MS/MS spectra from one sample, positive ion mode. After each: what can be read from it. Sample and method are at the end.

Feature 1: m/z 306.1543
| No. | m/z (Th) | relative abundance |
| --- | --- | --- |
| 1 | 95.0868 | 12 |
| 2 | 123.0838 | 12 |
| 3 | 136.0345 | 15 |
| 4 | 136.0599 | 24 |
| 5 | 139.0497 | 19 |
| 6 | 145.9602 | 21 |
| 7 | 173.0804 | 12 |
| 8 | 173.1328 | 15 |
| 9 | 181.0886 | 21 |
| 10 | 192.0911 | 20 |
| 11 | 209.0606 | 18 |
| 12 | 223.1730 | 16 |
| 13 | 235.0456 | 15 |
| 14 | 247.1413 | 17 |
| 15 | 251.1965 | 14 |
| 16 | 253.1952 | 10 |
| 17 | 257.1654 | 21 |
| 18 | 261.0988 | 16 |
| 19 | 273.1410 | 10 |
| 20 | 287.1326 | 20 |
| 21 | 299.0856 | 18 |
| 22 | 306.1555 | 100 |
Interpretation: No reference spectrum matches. No confident formula. Neutral losses: C2H7N to 261.0988. By mass alone: 95.0868 C7H11+. Retention 2.8 min.

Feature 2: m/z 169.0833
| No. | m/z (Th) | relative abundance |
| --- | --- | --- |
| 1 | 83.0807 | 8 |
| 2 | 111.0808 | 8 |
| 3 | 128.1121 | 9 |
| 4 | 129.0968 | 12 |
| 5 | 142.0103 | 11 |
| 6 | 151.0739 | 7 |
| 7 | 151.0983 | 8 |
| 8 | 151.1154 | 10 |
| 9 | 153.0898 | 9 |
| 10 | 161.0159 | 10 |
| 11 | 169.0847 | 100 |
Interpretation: Ion formula C7H14NaO3+; adduct and structure open. This ion alone may not settle the call. Retention 2.5 min.

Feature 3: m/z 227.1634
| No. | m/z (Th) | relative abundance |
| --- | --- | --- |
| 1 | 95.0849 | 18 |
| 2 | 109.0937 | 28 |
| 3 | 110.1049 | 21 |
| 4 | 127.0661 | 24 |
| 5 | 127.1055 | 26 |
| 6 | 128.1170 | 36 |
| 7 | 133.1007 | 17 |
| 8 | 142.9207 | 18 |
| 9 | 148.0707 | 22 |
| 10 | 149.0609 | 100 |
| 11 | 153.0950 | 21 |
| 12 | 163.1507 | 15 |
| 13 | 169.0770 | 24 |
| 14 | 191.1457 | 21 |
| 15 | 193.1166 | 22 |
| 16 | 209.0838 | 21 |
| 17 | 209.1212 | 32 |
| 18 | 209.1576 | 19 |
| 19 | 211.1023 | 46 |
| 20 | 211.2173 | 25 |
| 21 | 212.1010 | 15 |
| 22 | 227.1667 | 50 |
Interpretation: Tentative composition C13H23O3+. The call may need more than this one scan. Some main peaks are unassigned, so the spectrum may be mixed. Retention 1.2 min.

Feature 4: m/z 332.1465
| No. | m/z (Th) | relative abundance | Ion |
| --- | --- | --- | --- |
| 1 | 105.0364 | 12 |  |
| 2 | 107.1162 | 13 |  |
| 3 | 120.0668 | 18 | C4H10NO3+ |
| 4 | 137.0603 | 48 | C8H9O2+ |
| 5 | 138.0634 | 12 |  |
| 6 | 139.0380 | 16 | C7H7O3+ |
| 7 | 149.0600 | 40 | C9H9O2+ |
| 8 | 150.0641 | 12 |  |
| 9 | 153.0826 | 15 |  |
| 10 | 161.0537 | 26 |  |
| 11 | 167.0712 | 100 | C9H11O3+ |
| 12 | 168.0789 | 15 |  |
| 13 | 197.0887 | 15 |  |
| 14 | 197.1278 | 25 |  |
| 15 | 201.1098 | 17 |  |
| 16 | 231.0478 | 13 |  |
| 17 | 241.0865 | 13 | C15H13O3+ |
| 18 | 272.0987 | 15 |  |
| 19 | 288.0512 | 16 |  |
| 20 | 304.1212 | 14 | C16H18NO5+ |
| 21 | 315.1276 | 13 |  |
| 22 | 325.0429 | 18 |  |
Interpretation: Tentative composition C18H22NO5+. A better scan would help confirm this. Retention 2.3 min.

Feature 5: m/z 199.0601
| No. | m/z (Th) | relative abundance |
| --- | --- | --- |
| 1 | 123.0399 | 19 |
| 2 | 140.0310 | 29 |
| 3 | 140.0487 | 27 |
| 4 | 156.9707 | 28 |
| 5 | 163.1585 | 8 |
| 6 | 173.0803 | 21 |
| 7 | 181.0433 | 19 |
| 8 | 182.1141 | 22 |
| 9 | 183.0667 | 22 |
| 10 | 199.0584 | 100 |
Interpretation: Tentative composition C9H11O5+. A better scan would help confirm this. Retention 1.7 min.

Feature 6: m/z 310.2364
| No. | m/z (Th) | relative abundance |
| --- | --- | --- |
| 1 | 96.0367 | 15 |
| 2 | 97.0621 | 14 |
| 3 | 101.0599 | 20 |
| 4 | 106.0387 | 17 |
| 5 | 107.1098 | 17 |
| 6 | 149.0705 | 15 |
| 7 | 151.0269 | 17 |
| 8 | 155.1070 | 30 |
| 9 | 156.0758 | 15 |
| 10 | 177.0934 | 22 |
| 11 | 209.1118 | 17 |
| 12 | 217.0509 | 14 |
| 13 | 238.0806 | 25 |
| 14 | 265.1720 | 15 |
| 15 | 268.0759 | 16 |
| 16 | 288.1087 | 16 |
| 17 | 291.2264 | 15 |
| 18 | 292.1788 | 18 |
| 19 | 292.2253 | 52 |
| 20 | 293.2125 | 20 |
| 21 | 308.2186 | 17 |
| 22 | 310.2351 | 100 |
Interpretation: Tentative composition C18H32NO3+. Some main peaks are unassigned, so the spectrum may be mixed. Retention 3.6 min.

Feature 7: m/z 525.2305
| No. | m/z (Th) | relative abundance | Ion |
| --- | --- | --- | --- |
| 1 | 133.0626 | 23 |  |
| 2 | 137.0598 | 63 | C8H9O2+ |
| 3 | 163.0735 | 52 | C10H11O2+ |
| 4 | 174.0671 | 14 |  |
| 5 | 181.0510 | 29 | C9H9O4+ |
| 6 | 181.0941 | 13 |  |
| 7 | 187.0702 | 17 |  |
| 8 | 189.0917 | 19 | C12H13O2+ |
| 9 | 199.0547 | 17 |  |
| 10 | 217.0865 | 19 | C13H13O3+ |
| 11 | 227.1275 | 13 | C12H19O4+ |
| 12 | 245.1378 | 25 | C12H21O5+ |
| 13 | 267.1211 | 13 | C14H19O5+ |
| 14 | 267.1582 | 57 | C15H23O4+ |
| 15 | 295.1330 | 35 |  |
| 16 | 296.1312 | 16 |  |
| 17 | 327.1610 | 100 | C20H23O4+ |
| 18 | 328.1586 | 34 |  |
| 19 | 345.1693 | 25 | C20H25O5+ |
| 20 | 404.1895 | 13 |  |
| 21 | 435.1865 | 13 | C19H31O11+ |
| 22 | 505.2650 | 18 |  |
Interpretation: Tentative composition C26H37O11+. A better scan would help confirm this. Retention 3.0 min.
Chance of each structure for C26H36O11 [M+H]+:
Secoisolariciresinol monoglucoside, COc1cc(CC(CO)C(COC2OC(CO)C(O)C(O)C2O)Cc2ccc(O)c(OC)c2)ccc1O (18%)
COc1cc(CC(CO)C(CO)Cc2ccc(OC3OC(CO)C(O)C(O)C3O)c(OC)c2)ccc1O (5%)
not listed (77%)

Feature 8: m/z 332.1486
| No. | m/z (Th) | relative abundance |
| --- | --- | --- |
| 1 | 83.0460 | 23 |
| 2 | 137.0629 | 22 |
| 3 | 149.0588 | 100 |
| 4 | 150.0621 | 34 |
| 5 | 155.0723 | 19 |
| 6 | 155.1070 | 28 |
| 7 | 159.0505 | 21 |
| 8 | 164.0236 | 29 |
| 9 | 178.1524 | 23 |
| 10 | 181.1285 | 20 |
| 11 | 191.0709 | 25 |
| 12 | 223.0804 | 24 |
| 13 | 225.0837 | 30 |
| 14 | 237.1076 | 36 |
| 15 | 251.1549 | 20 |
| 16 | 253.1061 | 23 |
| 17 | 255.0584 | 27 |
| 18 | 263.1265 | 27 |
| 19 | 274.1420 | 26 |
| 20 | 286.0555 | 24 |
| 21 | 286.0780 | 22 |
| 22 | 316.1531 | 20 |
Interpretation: Tentative composition C18H22NO5+. Some main peaks are unassigned, so the spectrum may be mixed. Retention 3.6 min.

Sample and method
Species: Homo sapiens
Acquired on: maXis
Method: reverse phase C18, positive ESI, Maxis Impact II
Time: Week 12
Clinical group: healthy
Material: skin swab, armpit
Project: Lululemon clothes study
Tags: clothes, beauty
